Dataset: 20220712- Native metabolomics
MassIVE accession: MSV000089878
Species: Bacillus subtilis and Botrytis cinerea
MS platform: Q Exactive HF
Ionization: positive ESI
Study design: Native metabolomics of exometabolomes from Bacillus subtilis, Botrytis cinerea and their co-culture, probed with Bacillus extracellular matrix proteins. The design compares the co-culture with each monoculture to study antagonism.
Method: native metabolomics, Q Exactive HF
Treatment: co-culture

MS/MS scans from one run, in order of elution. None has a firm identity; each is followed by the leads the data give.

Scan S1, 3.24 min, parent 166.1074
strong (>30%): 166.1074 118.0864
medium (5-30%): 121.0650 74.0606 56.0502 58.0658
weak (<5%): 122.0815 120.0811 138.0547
Tentatively 2-hydroxy-N,N-bis(2-hydroxyethyl)ethanamine oxide, [O-][N+](CCO)(CCO)CCO (C6H15NO4, [M+H]+). Class: Organonitrogen compounds.
Possible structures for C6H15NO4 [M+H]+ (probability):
  63% 2-hydroxy-N,N-bis(2-hydroxyethyl)ethanamine oxide, [O-][N+](CCO)(CCO)CCO
  37% something else
Peaks:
  166.1074 C6H16NO4+ (precursor)
  122.0815 C4H12NO3+ (C2H4O lost)
  118.0864 C5H12NO2+ (CH4O2 lost)
  74.0606 C3H8NO+ (C3H8O3 lost)
  58.0658 C3H8N+
  56.0502 C3H6N+

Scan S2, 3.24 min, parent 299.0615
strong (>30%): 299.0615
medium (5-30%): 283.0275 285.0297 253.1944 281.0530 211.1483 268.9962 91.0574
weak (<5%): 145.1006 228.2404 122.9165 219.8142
Likely metal adduct ion.

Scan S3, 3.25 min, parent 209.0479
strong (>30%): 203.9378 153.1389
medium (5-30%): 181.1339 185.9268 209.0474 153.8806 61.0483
Likely inorganic or metal-containing ion. This scan alone may not settle the call.
